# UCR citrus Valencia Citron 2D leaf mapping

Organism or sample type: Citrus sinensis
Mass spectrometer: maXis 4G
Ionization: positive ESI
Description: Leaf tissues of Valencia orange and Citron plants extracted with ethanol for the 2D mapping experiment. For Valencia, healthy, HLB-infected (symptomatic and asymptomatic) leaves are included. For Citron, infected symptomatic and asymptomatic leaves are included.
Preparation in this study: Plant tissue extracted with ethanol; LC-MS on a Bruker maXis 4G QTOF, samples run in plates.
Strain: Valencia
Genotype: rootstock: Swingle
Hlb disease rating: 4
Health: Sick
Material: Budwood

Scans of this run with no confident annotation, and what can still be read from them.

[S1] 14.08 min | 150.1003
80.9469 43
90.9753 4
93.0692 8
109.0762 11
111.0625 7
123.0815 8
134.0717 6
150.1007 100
Unassigned.

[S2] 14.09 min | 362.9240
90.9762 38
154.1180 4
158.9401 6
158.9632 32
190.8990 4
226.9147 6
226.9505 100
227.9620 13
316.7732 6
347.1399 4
Likely inorganic or metal-containing ion. Estimated probability 0.80.

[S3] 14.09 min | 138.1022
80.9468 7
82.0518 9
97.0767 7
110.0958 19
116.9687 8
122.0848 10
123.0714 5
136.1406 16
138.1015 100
Best ion formula, uncertain: C7H12N3+.

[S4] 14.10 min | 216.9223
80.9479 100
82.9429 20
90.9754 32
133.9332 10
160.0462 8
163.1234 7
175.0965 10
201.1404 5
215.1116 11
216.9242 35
Probably not a sample metabolite as such: salt cluster ion, C2O2ClF3Na3+. This scan alone may not settle the call. Estimated probability 0.95.

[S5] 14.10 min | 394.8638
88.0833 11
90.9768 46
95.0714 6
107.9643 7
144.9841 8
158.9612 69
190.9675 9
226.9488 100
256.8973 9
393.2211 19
Likely inorganic or metal-containing ion. Estimated probability 0.80.

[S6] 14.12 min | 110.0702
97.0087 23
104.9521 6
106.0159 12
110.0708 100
Ion formula C5H8N3+; adduct and structure open. This scan alone may not settle the call.

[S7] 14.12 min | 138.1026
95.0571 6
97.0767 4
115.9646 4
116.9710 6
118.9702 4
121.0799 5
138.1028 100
Best ion formula, uncertain: C7H12N3+.

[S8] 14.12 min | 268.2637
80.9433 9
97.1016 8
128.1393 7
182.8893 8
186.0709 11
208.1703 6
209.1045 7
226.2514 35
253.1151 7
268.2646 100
Ion formula C17H34NO+; adduct and structure open. This scan alone may not settle the call.
